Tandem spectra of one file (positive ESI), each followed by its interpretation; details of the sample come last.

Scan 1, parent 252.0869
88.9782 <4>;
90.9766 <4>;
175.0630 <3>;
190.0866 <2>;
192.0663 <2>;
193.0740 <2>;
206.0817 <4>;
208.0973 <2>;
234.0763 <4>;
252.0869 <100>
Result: Tentative composition C12H14NO5+. Estimated probability 0.81. RT 0.3 min.
Structure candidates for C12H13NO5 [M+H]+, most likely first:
  5,6,7-Trimethoxy-1H-indole-2-carboxylic acid, COc1cc2cc(C(=O)O)[nH]c2c(OC)c1OC (0.36)
  4,6,7-trimethoxy-1H-indole-2-carboxylic acid, COc1cc(OC)c2cc(C(=O)O)[nH]c2c1OC (0.06)
  something else (0.58)
Peaks:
  175.0630: C10H9NO2+•
  190.0866: C11H12NO2+ (loss of CH2O3)
  192.0663: C10H10NO3+ (loss of C2H4O2)
  193.0740: C10H11NO3+•
  206.0817: C11H12NO3+ (loss of CH2O2)
  208.0973: C11H14NO3+ (loss of CO2)
  234.0763: C12H12NO4+ (loss of H2O)
  252.0869: C12H14NO5+ (precursor)

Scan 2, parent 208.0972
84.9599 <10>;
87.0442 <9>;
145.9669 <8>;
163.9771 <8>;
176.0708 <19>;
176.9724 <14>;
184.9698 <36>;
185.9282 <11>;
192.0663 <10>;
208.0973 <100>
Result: The ion is C11H14NO3+. A better scan would help confirm this. RT 0.3 min.

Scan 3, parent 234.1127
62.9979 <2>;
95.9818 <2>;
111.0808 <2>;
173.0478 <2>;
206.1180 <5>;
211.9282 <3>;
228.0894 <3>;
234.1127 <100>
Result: Tentative composition C13H16NO3+. RT 0.3 min.

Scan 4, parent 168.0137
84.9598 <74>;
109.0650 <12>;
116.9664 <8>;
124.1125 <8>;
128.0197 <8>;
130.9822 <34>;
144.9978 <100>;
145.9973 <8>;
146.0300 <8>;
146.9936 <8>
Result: Not annotated. RT 0.3 min.

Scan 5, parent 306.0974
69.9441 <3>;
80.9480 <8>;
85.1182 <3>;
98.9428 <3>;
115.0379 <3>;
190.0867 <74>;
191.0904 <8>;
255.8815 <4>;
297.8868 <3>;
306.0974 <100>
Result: Tentative composition C15H16NO6+. This ion alone may not settle the call. Estimated probability 0.88. RT 0.3 min.
Peaks:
  190.0867: C11H12NO2+ (loss of C4H4O4)
  306.0974: C15H16NO6+ (precursor)

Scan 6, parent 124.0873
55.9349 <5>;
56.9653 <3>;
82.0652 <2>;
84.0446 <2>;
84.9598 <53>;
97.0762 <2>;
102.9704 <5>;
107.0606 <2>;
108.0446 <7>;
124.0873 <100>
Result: Tentative composition C6H10N3+. The call may need more than this one scan. RT 0.3 min.

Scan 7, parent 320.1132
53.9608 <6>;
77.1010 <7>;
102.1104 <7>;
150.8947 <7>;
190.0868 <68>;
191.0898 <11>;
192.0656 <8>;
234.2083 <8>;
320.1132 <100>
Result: Tentative composition C16H18NO6+. A better scan would help confirm this. Estimated probability 0.73. RT 0.4 min.
Peaks:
  190.0868: C11H12NO2+ (loss of C5H6O4)
  192.0656: C10H10NO3+ (loss of C6H8O3)
  320.1132: C16H18NO6+ (precursor)

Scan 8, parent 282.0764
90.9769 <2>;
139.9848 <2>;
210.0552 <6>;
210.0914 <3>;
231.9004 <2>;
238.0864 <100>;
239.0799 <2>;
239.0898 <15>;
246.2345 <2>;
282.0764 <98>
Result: Ion C16H12NO4+, likely [M+H]+ of C16H11NO4; structure open. A better scan would help confirm this. Estimated probability 0.73. RT 0.5 min.
Peaks:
  210.0552: C13H8NO2+ (loss of C3H4O2)
  238.0864: C15H12NO2+ (loss of CO2)
  282.0764: C16H12NO4+ (precursor)

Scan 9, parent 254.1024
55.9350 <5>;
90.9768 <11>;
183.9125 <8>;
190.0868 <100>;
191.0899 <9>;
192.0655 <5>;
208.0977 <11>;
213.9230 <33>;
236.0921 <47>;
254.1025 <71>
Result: Ion C12H16NO5+, likely [M+H]+ of C12H15NO5; structure open. Estimated probability 0.88. RT 0.5 min.
Peaks:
  190.0868: C11H12NO2+ (loss of CH2O2 + H2O)
  192.0655: C10H10NO3+ (loss of C2H6O2)
  208.0977: C11H14NO3+ (loss of CH2O2)
  236.0921: C12H14NO4+ (loss of H2O)
  254.1025: C12H16NO5+ (precursor)

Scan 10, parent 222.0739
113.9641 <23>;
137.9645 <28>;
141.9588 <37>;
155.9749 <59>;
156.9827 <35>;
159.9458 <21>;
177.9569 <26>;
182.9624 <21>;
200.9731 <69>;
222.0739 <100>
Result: Reads as inorganic or metal-containing ion. Estimated probability 0.80. RT 0.6 min.

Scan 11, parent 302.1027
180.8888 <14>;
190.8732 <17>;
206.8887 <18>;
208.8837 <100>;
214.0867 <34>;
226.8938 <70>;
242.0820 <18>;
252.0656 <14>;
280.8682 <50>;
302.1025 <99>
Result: The ion is C16H16NO5+. A better scan would help confirm this. Much of the strong signal is not assigned to this ion. RT 0.6 min.

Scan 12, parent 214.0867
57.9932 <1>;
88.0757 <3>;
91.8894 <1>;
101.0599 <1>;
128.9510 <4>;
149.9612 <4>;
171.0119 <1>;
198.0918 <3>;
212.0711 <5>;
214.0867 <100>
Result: Tentative composition C13H12NO2+. A better scan would help confirm this. RT 0.6 min.

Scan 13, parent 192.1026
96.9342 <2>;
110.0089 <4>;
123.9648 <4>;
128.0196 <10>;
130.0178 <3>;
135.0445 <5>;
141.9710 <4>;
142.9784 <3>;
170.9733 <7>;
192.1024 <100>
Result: The ion is C11H14NO2+. Possibly formed in the source. RT 0.7 min.

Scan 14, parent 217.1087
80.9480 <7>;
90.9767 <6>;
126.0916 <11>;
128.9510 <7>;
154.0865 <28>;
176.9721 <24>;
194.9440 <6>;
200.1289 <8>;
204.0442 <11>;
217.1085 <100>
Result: Unassigned. RT 0.8 min.

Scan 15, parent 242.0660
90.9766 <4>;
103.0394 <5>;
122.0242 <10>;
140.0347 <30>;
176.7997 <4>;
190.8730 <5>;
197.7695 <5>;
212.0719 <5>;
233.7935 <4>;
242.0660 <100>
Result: Ranked ion formulas (unconfirmed): C10H12NO6+ (score 0.84, explains 44%). Top candidate: [M+H]+ of C10H11NO6. If C10H12NO6+: peaks explained: 140.0347 C6H6NO3+, 122.0242 C6H4NO2+, 103.0394 C4H7O3+. RT 0.9 min.

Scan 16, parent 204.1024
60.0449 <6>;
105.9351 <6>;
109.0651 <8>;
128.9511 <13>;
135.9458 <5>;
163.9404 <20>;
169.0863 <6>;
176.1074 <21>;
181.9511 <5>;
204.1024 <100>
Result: Reads as inorganic or metal-containing ion. A better scan would help confirm this. Estimated probability 0.78. RT 0.9 min.

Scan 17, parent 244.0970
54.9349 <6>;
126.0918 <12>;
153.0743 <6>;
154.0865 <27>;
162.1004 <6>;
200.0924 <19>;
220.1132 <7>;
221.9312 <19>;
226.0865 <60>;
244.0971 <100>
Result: Tentative composition C14H14NO3+. RT 1.1 min.

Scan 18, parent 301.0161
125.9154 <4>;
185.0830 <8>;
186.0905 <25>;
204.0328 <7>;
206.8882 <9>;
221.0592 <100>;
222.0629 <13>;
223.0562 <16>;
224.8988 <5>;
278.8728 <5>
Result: Losses from the precursor: SO3 to 221.0592. Ranked ion formulas (unconfirmed): C10H10ClN4O3S+ (score 0.23, explains 52%). RT 1.2 min.

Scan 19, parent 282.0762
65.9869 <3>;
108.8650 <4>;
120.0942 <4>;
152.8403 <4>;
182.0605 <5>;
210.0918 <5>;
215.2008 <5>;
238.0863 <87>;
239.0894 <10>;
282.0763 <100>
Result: Ion C16H12NO4+, likely [M+H]+ of C16H11NO4; structure open. Estimated probability 0.80. RT 1.3 min.
Peaks:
  182.0605: C12H8NO+ (loss of C4H4O3)
  210.0918: C14H12NO+ (loss of C2O3)
  238.0863: C15H12NO2+ (loss of CO2)
  282.0763: C16H12NO4+ (precursor)

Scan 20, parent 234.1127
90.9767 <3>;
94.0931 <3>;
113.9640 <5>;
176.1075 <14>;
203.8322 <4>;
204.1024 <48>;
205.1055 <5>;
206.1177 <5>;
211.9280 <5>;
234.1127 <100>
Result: Tentative composition C13H16NO3+. A better scan would help confirm this. Estimated probability 0.79. RT 1.3 min.
Peaks:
  176.1075: C11H14NO+ (loss of C2H2O2)
  204.1024: C12H14NO2+ (loss of CH2O)
  206.1177: C12H16NO2+ (loss of CO)
  234.1127: C13H16NO3+ (precursor)

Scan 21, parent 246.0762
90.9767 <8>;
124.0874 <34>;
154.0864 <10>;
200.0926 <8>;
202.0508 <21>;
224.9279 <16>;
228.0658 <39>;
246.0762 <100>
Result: Losses from the precursor: H2O to 228.0658. RT 1.4 min.

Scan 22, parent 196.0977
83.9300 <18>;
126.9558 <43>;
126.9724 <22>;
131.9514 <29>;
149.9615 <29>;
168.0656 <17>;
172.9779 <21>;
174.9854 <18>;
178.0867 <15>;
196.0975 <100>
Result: Tentative composition C10H14NO3+. Much of the strong signal is not assigned to this ion. RT 1.7 min.

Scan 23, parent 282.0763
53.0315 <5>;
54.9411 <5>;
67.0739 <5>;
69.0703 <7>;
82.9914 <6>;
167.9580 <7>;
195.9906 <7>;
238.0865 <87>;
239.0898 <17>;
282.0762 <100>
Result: Ion C16H12NO4+, likely [M+H]+ of C16H11NO4; structure open. A better scan would help confirm this. Estimated probability 0.76. RT 1.8 min.
Peaks:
  238.0865: C15H12NO2+ (loss of CO2)
  282.0762: C16H12NO4+ (precursor)

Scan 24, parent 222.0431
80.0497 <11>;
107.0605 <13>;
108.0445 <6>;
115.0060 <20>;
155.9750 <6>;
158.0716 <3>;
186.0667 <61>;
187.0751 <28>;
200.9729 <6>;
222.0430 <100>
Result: Tentative composition C10H9ClN3O+. Estimated probability 0.65. RT 1.9 min.
Peaks:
  80.0497: C5H6N+ (loss of C5H3ClN2O)
  107.0605: C6H7N2+ (loss of C4H2ClNO)
  108.0445: C6H6NO+ (loss of C4H3ClN2)
  115.0060: C4H4ClN2+ (loss of C6H5NO)
  158.0716: C9H8N3+ (loss of CHClO)
  186.0667: C10H8N3O+ (loss of HCl)
  187.0751: C10H9N3O+•
  222.0430: C10H9ClN3O+ (precursor)

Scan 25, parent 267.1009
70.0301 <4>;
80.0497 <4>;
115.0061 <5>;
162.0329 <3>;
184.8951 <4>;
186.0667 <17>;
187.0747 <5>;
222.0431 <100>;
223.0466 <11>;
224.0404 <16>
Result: Losses from the precursor: C2H7N to 222.0431. Ranked ion formulas (unconfirmed): C12H16ClN4O+ (score 0.73, explains 61%). Top candidate: [M+H]+ of C12H15ClN4O. If C12H16ClN4O+: fragments: 222.0431 C10H9ClN3O+, 187.0747 C7H12ClN4+, 115.0061 C4H4ClN2+. RT 1.9 min.

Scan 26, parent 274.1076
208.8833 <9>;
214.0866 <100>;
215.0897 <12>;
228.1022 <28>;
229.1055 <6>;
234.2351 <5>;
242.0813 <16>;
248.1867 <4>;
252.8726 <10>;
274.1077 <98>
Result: Losses from the precursor: CH4O to 242.0813, CH2O2 to 228.1022, C2H4O2 to 214.0866. Ranked ion formulas (unconfirmed): C15H16NO4+ (score 0.94, explains 42%). Top candidate: [M+H]+ of C15H15NO4. If C15H16NO4+: fragment formulas: 242.0813 C14H12NO3+, 228.1022 C14H14NO2+, 214.0866 C13H12NO2+. RT 2.0 min.

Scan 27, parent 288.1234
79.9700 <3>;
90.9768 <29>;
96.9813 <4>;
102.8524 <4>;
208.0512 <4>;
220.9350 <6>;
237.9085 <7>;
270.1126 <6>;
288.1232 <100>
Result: Ion C16H18NO4+, likely [M+H]+ of C16H17NO4; structure open. RT 2.0 min.

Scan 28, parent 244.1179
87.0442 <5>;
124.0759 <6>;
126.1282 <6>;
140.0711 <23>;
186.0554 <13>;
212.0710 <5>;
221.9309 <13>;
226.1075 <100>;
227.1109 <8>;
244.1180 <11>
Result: Ion C11H18NO5+, likely [M+H]+ of C11H17NO5; structure open. Estimated probability 0.74. RT 2.1 min.
Peaks:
  87.0442: C4H7O2+ (loss of C7H11NO3)
  124.0759: C7H10NO+ (loss of C4H8O4)
  126.1282: C8H16N+ (loss of C3H2O5)
  140.0711: C7H10NO2+ (loss of C4H8O3)
  226.1075: C11H16NO4+ (loss of H2O)
  244.1180: C11H18NO5+ (precursor)

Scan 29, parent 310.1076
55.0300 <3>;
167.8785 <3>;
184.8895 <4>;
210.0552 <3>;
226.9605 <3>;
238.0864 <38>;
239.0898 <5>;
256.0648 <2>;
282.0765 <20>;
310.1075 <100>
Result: Tentative composition C18H16NO4+. Estimated probability 0.58. RT 2.4 min.
Peaks:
  210.0552: C13H8NO2+ (loss of C5H8O2)
  238.0864: C15H12NO2+ (loss of C3H4O2)
  282.0765: C16H12NO4+ (loss of C2H4)
  310.1075: C18H16NO4+ (precursor)

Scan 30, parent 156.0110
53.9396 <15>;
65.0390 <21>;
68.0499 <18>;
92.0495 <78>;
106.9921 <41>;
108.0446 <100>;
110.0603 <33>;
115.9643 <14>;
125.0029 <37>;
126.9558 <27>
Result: Ion C6H6NO2S+, likely [M+H]+ of C6H5NO2S; structure open. Estimated probability 0.77. RT 2.5 min.
Peaks:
  65.0390: C5H5+ (loss of CHNO2S)
  68.0499: C4H6N+ (loss of C2O2S)
  92.0495: C6H6N+ (loss of O2S)
  108.0446: C6H6NO+ (loss of OS)

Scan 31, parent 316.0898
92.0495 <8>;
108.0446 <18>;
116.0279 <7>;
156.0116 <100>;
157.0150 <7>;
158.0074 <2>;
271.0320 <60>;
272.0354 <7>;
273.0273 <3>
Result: Losses from the precursor: C2H7N to 271.0320. RT 2.5 min.

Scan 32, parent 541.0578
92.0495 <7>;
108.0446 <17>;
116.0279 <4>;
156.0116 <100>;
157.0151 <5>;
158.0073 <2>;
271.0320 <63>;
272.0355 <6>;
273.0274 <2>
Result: The ion at 271.0320 would be the monomer if this is a proton-bound dimer. RT 2.5 min.

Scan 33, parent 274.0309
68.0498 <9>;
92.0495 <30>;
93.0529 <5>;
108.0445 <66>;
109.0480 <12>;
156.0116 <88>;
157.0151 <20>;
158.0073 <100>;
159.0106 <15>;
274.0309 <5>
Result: Unassigned. RT 2.5 min.

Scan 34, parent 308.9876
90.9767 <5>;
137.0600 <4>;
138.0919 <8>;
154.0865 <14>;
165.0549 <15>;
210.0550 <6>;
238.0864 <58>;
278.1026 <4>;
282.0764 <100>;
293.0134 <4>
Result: The ion is C9H10KN4O2S2+. This ion alone may not settle the call. Much of the strong signal is not assigned to this ion. RT 2.5 min.

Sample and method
MS platform: Q Exactive
Study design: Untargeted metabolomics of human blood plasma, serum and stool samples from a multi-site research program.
Sample metadata: run type: standard
Dataset: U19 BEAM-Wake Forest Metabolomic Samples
Tags: Serum, Plasma, Fecal
MassIVE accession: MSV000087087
